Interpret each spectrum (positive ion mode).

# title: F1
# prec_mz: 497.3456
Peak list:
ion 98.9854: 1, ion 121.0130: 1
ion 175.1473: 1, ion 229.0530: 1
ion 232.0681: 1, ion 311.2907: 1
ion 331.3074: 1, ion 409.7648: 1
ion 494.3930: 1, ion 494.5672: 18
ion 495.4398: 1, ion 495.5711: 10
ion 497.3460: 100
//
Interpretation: Tentative composition C28H49O7+. A better scan would help confirm this. RT 8.0 min.

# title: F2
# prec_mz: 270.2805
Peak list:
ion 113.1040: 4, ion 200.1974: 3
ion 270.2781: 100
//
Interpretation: Tentative composition C17H36NO+. A better scan would help confirm this. RT 8.1 min.

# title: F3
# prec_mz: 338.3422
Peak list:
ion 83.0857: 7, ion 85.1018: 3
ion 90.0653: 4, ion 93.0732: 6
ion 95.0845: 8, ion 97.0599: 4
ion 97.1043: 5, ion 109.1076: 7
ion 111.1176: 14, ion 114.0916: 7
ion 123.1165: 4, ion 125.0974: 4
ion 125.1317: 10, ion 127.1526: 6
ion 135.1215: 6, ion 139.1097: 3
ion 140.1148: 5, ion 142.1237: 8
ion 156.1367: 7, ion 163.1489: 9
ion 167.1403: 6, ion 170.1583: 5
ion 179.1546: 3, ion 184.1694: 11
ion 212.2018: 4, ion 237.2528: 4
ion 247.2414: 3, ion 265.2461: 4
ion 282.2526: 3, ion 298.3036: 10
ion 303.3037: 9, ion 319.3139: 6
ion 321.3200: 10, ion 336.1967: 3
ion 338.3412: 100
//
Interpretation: Tentatively the lipid FA 22:1 amide (C22H43NO, [M+H]+). RT 8.3 min.

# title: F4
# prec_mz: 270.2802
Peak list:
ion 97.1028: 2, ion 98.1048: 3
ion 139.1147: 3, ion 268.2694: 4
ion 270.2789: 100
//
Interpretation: Composition C17H36NO+; not identified further. A better scan would help confirm this. RT 8.2 min.

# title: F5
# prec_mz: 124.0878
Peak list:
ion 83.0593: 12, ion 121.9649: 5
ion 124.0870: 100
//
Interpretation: Tentative composition C6H10N3+. A better scan would help confirm this. (p = 0.77). RT 8.3 min.
Assigned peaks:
  83.0593 C4H7N2+ (loss of C2H3N)
  124.0870 precursor

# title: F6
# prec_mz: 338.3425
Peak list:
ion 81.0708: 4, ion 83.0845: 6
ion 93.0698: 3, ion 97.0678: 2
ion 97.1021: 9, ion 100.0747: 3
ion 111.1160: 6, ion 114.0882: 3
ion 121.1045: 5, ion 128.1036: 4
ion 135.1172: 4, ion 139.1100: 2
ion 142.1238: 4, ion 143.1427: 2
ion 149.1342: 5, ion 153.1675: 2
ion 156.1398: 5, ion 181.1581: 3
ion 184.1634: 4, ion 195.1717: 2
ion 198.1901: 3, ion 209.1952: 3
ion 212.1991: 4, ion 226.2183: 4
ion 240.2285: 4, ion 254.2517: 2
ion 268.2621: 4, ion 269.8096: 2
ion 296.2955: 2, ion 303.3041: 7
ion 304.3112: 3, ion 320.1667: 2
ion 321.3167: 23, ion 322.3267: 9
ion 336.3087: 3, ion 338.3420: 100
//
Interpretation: Composition C22H44NO+; not identified further. A better scan would help confirm this. RT 8.3 min.

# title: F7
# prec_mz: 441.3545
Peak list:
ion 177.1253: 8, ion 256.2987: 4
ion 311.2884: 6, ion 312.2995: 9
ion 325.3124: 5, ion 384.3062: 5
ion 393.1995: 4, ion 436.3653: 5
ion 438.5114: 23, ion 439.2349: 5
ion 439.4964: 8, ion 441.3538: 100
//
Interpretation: Tentative composition C26H49O5+. A better scan would help confirm this. RT 7.9 min.

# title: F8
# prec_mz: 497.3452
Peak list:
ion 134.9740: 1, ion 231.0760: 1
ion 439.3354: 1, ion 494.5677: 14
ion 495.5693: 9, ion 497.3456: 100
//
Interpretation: Tentative composition C28H49O7+. A better scan would help confirm this. RT 8.0 min.

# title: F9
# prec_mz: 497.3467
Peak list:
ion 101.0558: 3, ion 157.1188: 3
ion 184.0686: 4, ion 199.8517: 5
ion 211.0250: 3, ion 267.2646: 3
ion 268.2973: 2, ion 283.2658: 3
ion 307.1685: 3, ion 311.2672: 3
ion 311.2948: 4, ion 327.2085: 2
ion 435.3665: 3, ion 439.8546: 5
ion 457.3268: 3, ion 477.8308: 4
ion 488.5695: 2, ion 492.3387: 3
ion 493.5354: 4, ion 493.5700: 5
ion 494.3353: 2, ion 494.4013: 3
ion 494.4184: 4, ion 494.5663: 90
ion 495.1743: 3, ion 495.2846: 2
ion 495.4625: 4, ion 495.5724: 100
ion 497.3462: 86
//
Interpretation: Tentative composition C28H49O7+. A better scan would help confirm this. Much of the strong signal is not assigned to this ion. RT 8.0 min.

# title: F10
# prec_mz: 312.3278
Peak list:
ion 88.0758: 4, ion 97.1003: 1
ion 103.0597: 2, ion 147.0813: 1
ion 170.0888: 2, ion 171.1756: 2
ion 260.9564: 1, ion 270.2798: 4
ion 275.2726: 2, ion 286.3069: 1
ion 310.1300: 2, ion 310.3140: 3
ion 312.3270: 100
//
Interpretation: Composition C20H42NO+; not identified further. A better scan would help confirm this. RT 8.1 min.

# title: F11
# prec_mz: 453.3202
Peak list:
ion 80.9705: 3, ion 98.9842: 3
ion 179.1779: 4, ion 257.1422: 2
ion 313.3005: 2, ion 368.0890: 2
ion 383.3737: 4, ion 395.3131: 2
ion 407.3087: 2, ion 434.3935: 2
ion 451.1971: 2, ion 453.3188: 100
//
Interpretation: Tentative composition C24H46NaO6+. A better scan would help confirm this. RT 8.0 min.

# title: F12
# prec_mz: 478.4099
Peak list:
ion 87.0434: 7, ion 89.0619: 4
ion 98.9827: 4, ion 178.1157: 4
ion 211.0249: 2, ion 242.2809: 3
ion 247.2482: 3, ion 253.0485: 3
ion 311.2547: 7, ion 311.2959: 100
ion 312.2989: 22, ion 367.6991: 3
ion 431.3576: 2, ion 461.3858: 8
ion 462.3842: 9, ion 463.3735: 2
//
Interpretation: Composition C26H56NO6+; not identified further. Much of the strong signal is not assigned to this ion. RT 8.2 min.

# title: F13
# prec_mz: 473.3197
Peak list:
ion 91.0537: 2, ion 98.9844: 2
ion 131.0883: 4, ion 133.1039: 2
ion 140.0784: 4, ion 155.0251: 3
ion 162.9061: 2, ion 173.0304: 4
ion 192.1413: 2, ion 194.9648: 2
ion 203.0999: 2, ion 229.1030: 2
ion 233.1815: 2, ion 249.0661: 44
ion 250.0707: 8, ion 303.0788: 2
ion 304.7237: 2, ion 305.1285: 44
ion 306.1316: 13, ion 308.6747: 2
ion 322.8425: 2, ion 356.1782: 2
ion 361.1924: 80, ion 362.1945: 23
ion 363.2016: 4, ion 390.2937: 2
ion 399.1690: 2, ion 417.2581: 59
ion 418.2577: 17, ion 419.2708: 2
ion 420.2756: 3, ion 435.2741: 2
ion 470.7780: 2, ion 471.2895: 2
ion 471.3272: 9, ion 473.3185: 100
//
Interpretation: Tentative composition C29H46O3P+. Likely class: Benzene and substituted derivatives. A better scan would help confirm this. (p = 0.71). RT 8.3 min.
Possible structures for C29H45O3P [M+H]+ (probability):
  bis(2,4-ditert-butylphenyl) methyl phosphite, COP(Oc1ccc(C(C)(C)C)cc1C(C)(C)C)Oc1ccc(C(C)(C)C)cc1C(C)(C)C, p=0.19
  CC(C)(C)c1ccc(OP(C)(=O)Oc2ccc(C(C)(C)C)cc2C(C)(C)C)c(C(C)(C)C)c1, p=0.10
  other, p=0.71
Assigned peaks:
  249.0661 C13H14O3P+
  305.1285 C17H22O3P+ (loss of C12H24)
  361.1924 C21H30O3P+ (loss of C8H16)
  473.3185 precursor

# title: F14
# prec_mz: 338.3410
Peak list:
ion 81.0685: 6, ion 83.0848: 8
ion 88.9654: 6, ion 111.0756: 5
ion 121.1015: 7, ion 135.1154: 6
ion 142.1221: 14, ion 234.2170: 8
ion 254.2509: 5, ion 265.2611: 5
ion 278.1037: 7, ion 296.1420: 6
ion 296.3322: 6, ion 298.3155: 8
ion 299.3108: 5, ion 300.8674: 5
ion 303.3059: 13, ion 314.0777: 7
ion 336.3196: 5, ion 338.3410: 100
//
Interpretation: Tentative composition C22H44NO+. RT 8.3 min.

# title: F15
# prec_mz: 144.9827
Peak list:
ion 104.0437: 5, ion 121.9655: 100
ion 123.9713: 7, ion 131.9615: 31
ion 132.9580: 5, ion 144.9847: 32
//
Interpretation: Tentative composition C5H2N2NaS+. Much of the strong signal is not assigned to this ion. RT 8.3 min.

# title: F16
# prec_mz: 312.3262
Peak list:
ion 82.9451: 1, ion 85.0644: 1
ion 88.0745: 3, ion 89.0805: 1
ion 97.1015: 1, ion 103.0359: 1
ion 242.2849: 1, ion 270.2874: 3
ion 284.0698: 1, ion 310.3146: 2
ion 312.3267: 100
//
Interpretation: Tentative composition C20H42NO+. RT 8.0 min.

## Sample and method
Sample origin: Homo sapiens
Instrument: maXis
Study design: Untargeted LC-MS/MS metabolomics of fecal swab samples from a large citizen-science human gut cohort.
Clinical group: healthy
Material: feces
Extract: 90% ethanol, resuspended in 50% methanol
Title: AmericanGut3K dataset
